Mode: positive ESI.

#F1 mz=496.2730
strong (>30%): 371.2583 [C24H35O3+ (loss of C2H7NO3S)] 126.0219 [C2H8NO3S+] 335.2375 [C24H31O+ (loss of C2H11NO5S)] 353.2480 [C24H33O2+ (loss of C2H9NO4S)]
medium (5-30%): 211.1472 [C16H19+] 208.0640 [C7H14NO4S+] 372.2606 159.1167 [C12H15+] 253.1601 317.2274 [C24H29+ (loss of C2H13NO6S)] 336.2397 161.1321 [C12H17+] 464.2829 199.1474 [C15H19+] 355.2622 [C24H35O2+ (loss of C2H7NO4S)] 147.1166 [C11H15+] 337.2503 462.2686 478.2628 [C26H40NO5S+ (loss of H2O)] 157.1005 [C12H13+] 496.2699 [C26H42NO6S+ precursor] 173.1324 [C13H17+] 339.2714 [C21H39OS+ (loss of C5H3NO5)] 399.3238 201.1657 227.1431 [C16H19O+] 175.1486 [C13H19+] 373.2652 215.1783 261.1644 [C20H21+] 107.0859 [C8H11+] 185.1330 [C14H17+] 175.1129 149.1322 [C11H17+] 460.2513 [C26H38NO4S+ (loss of 2 H2O)] 213.1620
Call: Best ion formula, uncertain: C26H42NO6S+. Likely class: Steroids and steroid derivatives. Eluted at 300 s.

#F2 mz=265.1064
strong (>30%): 165.0542 [C9H9O3+ (loss of C5H8O2)]
medium (5-30%): 191.0335 [C10H7O4+ (loss of C4H10O)] 192.0418 [C10H8O4+•] 166.0577 164.0469 119.0483 [C8H7O+ (loss of C6H10O4)] 147.0437 [C9H7O2+ (loss of C5H10O3)] 205.0494 [C11H9O4+ (loss of C3H8O)] 177.0540 [C10H9O3+ (loss of C4H8O2)] 163.0382 [C9H7O3+ (loss of C5H10O2)] 187.0405 181.0473 95.0508
weak (<5%): 105.0340 [C7H5O+ (loss of C7H12O4)] 131.0508 229.0868 [C14H13O3+ (loss of 2 H2O)] 155.0323 91.0539 [C7H7+ (loss of C7H10O5)] 135.0432 [C8H7O2+ (loss of C6H10O3)]
Call: Likely formula C14H16O5 ([M+H]+, ion C14H17O5+). Eluted at 285 s.

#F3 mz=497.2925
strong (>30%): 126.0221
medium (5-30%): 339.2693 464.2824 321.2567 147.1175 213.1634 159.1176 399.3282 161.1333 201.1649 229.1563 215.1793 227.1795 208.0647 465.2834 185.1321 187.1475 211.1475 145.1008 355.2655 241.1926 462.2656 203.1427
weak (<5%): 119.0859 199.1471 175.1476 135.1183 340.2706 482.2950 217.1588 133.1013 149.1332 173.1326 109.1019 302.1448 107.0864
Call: Best ion formula, uncertain: C27H45O6S+. This scan alone may not settle the call. Some main peaks are unassigned, so the spectrum may be mixed. Eluted at 322 s.

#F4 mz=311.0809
strong (>30%): 156.0768 [C6H10N3O2+ (loss of C6H5NO2S)] 108.0447 [C6H6NO+] 156.0114 [C6H6NO2S+ (loss of C6H9N3O2)]
medium (5-30%): 311.0810 [C12H15N4O4S+ precursor] 92.0500 [C6H6N+] 245.1032 [C12H13N4O2+ (loss of H2O2S)] 154.0611 [C6H8N3O2+ (loss of C6H7NO2S)] 218.0230 [C6H8N3O4S+ (loss of C6H7N)] 173.0583 157.0796 155.0685
weak (<5%): 141.0532 230.0797 127.0501
Call: Likely Sulfadimethoxine, COc1cc(NS(=O)(=O)c2ccc(N)cc2)nc(OC)n1 (C12H14N4O4S, [M+H]+). Likely class: Benzene and substituted derivatives. Eluted at 288 s.
Chance of each structure for C12H14N4O4S [M+H]+: Sulfadimethoxine, COc1cc(NS(=O)(=O)c2ccc(N)cc2)nc(OC)n1: 0.79; sulphamoprine, COc1cc(OC)nc(NS(=O)(=O)c2ccc(N)cc2)n1: 0.09; Sulfadoxine, COc1ncnc(NS(=O)(=O)c2ccc(N)cc2)c1OC: 0.05; something else: 0.07

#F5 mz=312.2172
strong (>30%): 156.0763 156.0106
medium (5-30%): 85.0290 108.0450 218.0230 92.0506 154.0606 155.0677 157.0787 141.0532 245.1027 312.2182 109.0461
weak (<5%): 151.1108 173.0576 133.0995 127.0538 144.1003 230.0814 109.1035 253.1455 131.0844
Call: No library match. Formula: undetermined. Eluted at 286 s.

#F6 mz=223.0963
strong (>30%): 181.0860 [C10H13O3+ (loss of C2H2O)]
medium (5-30%): 139.0393 [C7H7O3+ (loss of C5H8O)] 163.0753 [C10H11O2+ (loss of C2H4O2)] 153.0546 [C8H9O3+ (loss of C4H6O)] 152.0469 [C8H8O3+•] 121.0293 [C7H5O2+ (loss of C5H10O2)] 135.0443 [C8H7O2+ (loss of C4H8O2)] 182.0891
weak (<5%): 113.0249 135.0793 164.0784
Call: The ion is C12H15O4+. Eluted at 314 s.
Chance of each structure for C12H16O5 [M+H-H2O]+: CMPF, CCCc1oc(CCC(=O)O)c(C(=O)O)c1C: 0.30; something else: 0.70

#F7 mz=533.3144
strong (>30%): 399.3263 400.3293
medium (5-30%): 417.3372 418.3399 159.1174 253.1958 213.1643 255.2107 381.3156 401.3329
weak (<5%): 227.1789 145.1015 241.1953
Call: The ion is C27H49O8S+. Eluted at 334 s.

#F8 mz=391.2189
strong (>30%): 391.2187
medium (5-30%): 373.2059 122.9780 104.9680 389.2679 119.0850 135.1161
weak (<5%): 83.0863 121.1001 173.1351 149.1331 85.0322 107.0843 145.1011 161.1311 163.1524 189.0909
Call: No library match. Formula: undetermined. Fragments with one fitting formula: 145.1011 C11H13+, 119.0850 C9H11+. Eluted at 339 s.

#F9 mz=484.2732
strong (>30%): 126.0217 [C2H8NO3S+] 464.2820 339.2683 [C24H35O+ (loss of CH7NO5S)] 208.0643 [C7H14NO4S+] 201.1643 [C15H21+]
medium (5-30%): 161.1321 [C12H17+] 135.1169 [C10H15+] 215.1785 [C16H23+] 149.1316 [C11H17+] 145.1014 [C11H13+] 147.1156 321.2600 [C21H37S+ (loss of C4H5NO6)] 175.1475 [C13H19+] 189.1650 229.1584 [C16H21O+] 133.1004 [C10H13+] 465.2857 159.1179 95.0866 109.1006 [C8H13+] 229.1922 121.1017 [C9H13+] 203.1794 [C15H23+] 203.1413 466.2828 189.1296 177.1265 [C12H17O+] 340.2729 288.1257 [C13H22NO4S+ (loss of C12H20O2)] 199.1467 243.1720 299.2343 234.0800 [C9H16NO4S+] 300.1269 [C14H22NO4S+ (loss of C11H20O2)] 173.1309 341.2470 [C23H33O2+ (loss of C2H9NO4S)]
Call: Best ion formula, uncertain: C25H42NO6S+. Eluted at 294 s.
Chance of each structure for C25H41NO6S [M+H]+: CC(CC(=O)NCCS(=O)(=O)O)C1CCC2C3C(O)CC4CC(=O)CCC4(C)C3CCC12C (in silico): 0.07; CC12CCC3C(C(O)CC4CC(=O)CCC43C)C1CCC2CCCC(=O)NCCS(=O)(=O)O: 0.06; something else: 0.87

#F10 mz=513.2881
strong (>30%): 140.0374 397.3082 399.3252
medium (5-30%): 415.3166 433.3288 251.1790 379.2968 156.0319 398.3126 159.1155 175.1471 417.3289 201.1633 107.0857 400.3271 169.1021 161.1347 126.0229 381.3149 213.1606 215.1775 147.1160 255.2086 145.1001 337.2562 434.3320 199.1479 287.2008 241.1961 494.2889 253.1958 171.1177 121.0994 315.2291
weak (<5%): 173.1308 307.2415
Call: The ion is C27H45O7S+. This ion alone may not settle the call. Some main peaks are unassigned, so the spectrum may be mixed. Eluted at 318 s.

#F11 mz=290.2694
strong (>30%): 242.2478 [C15H32NO+ (loss of CH4O2)] 290.2685 [C16H36NO3+ precursor]
medium (5-30%): 88.0760 [C4H10NO+] 243.2511 118.0867 [C5H12NO2+ (loss of C11H24O)]
weak (<5%): 122.0811 119.0884
Call: Likely formula C16H35NO3 ([M+H]+, ion C16H36NO3+). Eluted at 325 s.
Chance of each structure for C16H35NO3 [M+H]+: N,N-bis(2-hydroxyethyl)dodecan-1-amine oxide, CCCCCCCCCCCC[N+]([O-])(CCO)CCO: 0.46; something else: 0.54

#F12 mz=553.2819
strong (>30%): 473.3240 [C27H46NaO5+ (loss of SO3)] 475.3384 178.0142
medium (5-30%): 474.3277 516.2763 [C26H44O8S+•] 455.3125 [C27H44NaO4+ (loss of H2O4S)] 457.3282 [C27H46NaO4+ (loss of O4S)] 476.3438 534.2871 517.2776 437.3040
weak (<5%): 456.3187 498.2629 439.3188
Call: Likely formula C27H46O8S ([M+Na]+, ion C27H46NaO8S+). This scan alone may not settle the call. Eluted at 320 s.

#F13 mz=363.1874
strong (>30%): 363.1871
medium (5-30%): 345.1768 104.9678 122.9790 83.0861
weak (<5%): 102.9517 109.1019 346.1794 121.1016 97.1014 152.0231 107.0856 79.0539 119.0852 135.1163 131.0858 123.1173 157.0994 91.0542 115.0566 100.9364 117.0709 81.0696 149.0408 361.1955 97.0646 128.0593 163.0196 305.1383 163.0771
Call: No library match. Formula: undetermined. Precursor loses H2O to 345.1768. Fragments with one fitting formula: 131.0858 C10H11+, 123.1173 C9H15+, 121.1016 C9H13+, 119.0852 C9H11+, 107.0856 C8H11+, 97.1014 C7H13+, 97.0646 C6H9O+, 91.0542 C7H7+, 81.0696 C6H9+, 79.0539 C6H7+. Eluted at 315 s.

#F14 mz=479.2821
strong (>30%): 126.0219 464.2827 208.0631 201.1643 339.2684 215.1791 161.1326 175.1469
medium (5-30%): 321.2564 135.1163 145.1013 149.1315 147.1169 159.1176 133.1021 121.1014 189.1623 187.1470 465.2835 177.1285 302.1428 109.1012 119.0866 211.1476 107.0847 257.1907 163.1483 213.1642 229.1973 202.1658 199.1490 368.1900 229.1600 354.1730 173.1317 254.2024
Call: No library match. Formula: undetermined. Fragments with one fitting formula: 163.1483 C12H19+, 161.1326 C12H17+, 147.1169 C11H15+, 145.1013 C11H13+, 135.1163 C10H15+, 121.1014 C9H13+, 109.1012 C8H13+. Eluted at 307 s.

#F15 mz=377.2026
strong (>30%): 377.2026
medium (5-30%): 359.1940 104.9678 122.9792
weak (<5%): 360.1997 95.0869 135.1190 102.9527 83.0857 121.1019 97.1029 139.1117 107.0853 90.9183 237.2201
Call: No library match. Formula: undetermined. Fragments with one fitting formula: 139.1117 C9H15O+, 107.0853 C8H11+, 83.0857 C6H11+. Eluted at 326 s.

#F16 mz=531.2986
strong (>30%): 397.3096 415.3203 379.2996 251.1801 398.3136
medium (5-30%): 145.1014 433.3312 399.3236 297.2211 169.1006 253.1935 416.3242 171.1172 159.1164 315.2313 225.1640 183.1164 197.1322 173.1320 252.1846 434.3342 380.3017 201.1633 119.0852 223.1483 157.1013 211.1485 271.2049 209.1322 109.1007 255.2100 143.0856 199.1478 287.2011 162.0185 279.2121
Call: The ion is C27H47O8S+. Eluted at 317 s.

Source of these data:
Organism or sample type: Kyphosus hawaiiensis
Acquired on: maXis
Study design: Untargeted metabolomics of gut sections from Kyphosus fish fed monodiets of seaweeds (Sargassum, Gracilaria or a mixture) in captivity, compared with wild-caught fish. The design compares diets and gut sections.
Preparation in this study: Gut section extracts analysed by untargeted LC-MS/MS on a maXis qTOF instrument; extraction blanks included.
Setting: farmed
Treatment: mixed Sargassum and Gracilaria diet
Material: gut (foregut or midgut)
Study: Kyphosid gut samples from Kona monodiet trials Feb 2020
